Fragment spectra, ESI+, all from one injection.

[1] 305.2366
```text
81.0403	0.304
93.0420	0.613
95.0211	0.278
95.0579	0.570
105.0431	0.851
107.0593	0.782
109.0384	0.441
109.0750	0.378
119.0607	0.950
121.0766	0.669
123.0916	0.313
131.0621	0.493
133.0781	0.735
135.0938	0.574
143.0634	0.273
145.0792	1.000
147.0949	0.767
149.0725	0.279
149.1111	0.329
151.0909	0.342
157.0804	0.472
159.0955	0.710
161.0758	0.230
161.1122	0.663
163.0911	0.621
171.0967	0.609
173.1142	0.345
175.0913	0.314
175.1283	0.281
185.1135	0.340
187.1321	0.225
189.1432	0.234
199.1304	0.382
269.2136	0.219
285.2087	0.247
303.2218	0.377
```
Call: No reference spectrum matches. Formula: undetermined. Eluted at 306 s.

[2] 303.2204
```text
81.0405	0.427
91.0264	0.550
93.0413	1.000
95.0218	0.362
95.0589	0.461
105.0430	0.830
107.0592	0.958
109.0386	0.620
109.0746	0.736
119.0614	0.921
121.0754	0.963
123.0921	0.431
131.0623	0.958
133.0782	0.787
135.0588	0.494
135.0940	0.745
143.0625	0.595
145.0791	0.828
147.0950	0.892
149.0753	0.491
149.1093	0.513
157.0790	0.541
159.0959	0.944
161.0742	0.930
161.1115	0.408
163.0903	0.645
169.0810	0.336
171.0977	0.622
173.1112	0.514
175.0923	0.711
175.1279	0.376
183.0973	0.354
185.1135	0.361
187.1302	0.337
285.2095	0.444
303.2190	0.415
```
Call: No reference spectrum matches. Formula: undetermined. Precursor loses H2O to 285.2095. Eluted at 312 s.

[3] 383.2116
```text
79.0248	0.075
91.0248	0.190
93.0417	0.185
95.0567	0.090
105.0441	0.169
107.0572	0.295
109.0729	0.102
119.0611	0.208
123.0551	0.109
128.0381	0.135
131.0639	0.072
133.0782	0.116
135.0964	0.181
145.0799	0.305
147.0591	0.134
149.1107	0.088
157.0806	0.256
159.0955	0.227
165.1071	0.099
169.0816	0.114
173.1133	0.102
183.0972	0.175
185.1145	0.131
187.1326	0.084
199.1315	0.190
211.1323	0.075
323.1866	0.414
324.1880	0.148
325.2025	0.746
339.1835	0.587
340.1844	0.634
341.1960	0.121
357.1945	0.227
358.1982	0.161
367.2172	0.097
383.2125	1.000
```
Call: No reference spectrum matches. Formula: undetermined. Small ions: 123.0551 C6H7N2O+. Eluted at 294 s.

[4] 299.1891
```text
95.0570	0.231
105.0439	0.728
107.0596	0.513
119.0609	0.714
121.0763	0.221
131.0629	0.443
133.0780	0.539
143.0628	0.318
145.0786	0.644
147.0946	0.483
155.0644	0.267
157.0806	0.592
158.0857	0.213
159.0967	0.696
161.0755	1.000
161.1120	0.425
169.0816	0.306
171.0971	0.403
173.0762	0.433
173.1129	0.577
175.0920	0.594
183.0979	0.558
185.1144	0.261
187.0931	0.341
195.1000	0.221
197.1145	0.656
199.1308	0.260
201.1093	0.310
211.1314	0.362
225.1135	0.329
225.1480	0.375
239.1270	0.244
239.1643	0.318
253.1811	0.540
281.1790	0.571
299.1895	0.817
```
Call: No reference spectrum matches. Formula: undetermined. Precursor loses H2O to 281.1790. Small ions: 121.0763 C7H9N2+, 119.0609 C7H7N2+. Eluted at 290 s.

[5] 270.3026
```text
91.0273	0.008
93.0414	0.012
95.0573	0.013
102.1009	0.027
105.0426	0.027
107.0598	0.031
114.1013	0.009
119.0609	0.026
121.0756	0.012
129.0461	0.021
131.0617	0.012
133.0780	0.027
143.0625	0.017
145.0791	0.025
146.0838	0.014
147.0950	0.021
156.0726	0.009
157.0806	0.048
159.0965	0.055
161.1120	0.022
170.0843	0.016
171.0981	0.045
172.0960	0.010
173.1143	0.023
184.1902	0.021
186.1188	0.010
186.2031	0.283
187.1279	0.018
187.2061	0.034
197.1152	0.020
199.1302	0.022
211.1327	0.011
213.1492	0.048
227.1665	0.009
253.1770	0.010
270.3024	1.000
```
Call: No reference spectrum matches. Formula: undetermined. Eluted at 297 s.

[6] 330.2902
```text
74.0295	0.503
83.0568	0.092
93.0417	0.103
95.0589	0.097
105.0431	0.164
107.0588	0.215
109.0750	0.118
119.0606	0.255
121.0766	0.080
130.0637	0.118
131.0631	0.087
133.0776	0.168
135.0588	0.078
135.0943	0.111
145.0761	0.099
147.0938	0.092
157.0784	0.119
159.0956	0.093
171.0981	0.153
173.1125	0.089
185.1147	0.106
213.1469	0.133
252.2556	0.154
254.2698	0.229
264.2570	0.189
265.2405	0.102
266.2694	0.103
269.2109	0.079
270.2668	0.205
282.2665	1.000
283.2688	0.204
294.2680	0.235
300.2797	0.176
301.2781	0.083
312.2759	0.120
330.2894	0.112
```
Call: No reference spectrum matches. Formula: undetermined. Precursor loses CH2O to 300.2797, 2 H2O to 294.2680. Small ions: 145.0761 C9H9N2+, 119.0606 C7H7N2+. Eluted at 310 s.

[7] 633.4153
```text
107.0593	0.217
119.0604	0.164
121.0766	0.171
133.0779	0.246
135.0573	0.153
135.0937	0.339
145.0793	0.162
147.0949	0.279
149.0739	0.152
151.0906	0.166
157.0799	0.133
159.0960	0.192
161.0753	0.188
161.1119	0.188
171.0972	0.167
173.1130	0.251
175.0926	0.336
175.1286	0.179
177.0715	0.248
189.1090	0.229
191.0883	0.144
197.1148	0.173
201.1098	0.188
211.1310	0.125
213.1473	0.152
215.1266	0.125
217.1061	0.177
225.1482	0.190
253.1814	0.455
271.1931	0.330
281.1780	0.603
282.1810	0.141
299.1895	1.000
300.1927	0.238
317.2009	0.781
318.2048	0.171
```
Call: Best ion formula, uncertain: C40H57O6+. Another ion of the same compound would help confirm this. Some main peaks are unassigned, so the spectrum may be mixed. Eluted at 291 s.

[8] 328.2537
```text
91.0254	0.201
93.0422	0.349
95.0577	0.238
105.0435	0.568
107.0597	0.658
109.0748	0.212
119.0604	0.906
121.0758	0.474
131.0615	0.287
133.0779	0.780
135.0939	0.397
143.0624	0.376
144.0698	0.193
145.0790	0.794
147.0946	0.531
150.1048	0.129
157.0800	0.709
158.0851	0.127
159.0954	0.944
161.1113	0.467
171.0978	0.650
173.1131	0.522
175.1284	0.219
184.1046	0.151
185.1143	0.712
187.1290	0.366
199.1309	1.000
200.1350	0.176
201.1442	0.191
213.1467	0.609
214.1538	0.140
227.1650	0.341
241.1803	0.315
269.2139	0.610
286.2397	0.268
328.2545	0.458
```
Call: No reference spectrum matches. Formula: undetermined. Small ions: 121.0758 C7H9N2+, 119.0604 C7H7N2+. Eluted at 305 s.

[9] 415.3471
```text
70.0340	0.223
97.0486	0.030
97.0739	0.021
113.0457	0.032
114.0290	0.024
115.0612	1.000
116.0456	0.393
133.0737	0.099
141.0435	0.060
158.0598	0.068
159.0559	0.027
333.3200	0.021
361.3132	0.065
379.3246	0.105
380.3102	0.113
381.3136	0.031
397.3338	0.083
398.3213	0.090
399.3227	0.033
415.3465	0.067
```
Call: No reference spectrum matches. Formula: undetermined. Precursor loses H2O + NH3 to 380.3102, 2 H2O to 379.3246. Eluted at 310 s.

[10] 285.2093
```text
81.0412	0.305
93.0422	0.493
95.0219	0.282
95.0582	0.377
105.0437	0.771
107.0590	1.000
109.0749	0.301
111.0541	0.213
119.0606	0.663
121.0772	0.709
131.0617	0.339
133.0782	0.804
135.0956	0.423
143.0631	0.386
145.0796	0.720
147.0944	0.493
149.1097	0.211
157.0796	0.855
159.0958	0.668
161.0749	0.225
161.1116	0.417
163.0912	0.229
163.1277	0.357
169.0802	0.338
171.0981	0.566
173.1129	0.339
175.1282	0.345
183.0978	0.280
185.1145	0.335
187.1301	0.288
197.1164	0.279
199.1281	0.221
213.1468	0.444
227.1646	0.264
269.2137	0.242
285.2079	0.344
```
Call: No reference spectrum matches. Formula: undetermined. Small ions: 119.0606 C7H7N2+. Eluted at 300 s.

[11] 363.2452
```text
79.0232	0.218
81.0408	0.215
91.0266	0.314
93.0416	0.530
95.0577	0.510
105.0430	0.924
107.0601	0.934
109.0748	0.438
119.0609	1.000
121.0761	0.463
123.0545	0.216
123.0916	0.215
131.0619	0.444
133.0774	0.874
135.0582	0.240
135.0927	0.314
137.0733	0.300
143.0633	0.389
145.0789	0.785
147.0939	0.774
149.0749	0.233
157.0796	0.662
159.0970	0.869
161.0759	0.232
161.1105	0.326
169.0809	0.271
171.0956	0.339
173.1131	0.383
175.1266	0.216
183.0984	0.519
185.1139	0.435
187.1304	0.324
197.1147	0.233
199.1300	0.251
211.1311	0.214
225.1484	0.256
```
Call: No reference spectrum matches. Formula: undetermined. Small ions: 123.0916 C7H11N2+, 121.0761 C7H9N2+, 119.0609 C7H7N2+, 107.0601 C6H7N2+. Eluted at 296 s.

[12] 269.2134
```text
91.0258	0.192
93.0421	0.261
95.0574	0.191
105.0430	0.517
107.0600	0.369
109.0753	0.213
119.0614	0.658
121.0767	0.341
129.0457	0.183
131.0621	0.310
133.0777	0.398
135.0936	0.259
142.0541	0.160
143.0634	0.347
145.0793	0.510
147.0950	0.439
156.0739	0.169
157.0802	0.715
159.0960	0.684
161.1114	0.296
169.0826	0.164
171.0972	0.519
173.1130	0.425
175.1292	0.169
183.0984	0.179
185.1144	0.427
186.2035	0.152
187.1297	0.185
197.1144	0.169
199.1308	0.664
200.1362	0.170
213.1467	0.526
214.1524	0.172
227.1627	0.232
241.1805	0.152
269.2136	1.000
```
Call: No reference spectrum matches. Formula: undetermined. Precursor loses C2H4 to 241.1805. Eluted at 304 s.

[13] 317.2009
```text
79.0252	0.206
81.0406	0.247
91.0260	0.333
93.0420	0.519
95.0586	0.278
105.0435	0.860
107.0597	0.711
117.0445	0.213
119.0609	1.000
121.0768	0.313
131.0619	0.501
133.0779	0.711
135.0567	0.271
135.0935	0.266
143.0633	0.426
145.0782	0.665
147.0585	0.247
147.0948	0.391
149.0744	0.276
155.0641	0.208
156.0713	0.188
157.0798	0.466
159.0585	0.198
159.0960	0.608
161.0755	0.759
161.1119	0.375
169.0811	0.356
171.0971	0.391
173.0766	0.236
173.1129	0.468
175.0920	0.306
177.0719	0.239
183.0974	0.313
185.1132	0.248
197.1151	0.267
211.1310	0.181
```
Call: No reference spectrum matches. Formula: undetermined. Small ions: 119.0609 C7H7N2+, 117.0445 C7H5N2+. Eluted at 293 s.

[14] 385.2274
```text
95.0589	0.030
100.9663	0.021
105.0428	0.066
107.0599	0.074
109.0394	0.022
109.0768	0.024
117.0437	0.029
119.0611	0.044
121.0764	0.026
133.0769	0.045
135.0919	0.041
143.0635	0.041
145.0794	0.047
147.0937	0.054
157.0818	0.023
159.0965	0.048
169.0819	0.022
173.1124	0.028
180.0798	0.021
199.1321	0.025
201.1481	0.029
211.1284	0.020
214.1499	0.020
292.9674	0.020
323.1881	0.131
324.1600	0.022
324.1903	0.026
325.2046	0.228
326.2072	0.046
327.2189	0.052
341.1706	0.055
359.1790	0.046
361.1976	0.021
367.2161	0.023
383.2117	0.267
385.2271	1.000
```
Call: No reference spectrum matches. Formula: undetermined. Precursor loses C2H4O2 to 325.2046. Small ions: 135.0919 C8H11N2+, 121.0764 C7H9N2+, 109.0394 C5H5N2O+, 107.0599 C6H7N2+. Eluted at 302 s.

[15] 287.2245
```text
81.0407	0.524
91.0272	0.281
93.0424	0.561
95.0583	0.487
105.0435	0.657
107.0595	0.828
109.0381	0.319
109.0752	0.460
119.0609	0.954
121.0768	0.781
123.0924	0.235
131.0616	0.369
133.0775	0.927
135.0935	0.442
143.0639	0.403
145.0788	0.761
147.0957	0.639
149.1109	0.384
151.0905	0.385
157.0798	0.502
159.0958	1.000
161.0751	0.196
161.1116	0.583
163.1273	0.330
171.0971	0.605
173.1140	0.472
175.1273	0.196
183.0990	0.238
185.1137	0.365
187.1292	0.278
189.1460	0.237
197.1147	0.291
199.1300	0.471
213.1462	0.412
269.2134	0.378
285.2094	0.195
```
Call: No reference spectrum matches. Formula: undetermined. Precursor loses H2O to 269.2134. Small ions: 119.0609 C7H7N2+. Eluted at 311 s.

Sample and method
Species: Sarcophyton glaucum
MS platform: maXis
Run details: strain: S. glaucum clade F; setting: Short Drop-Off, outer slope; extract: dichloromethane-methanol (1:1); method: C18 reverse phase, ESI positive, maXis; latitude and longitude as deposited: 7.26 N, 134.52 E; material: soft coral crude extract
Data set: Sarcophyton coral samples from Palau
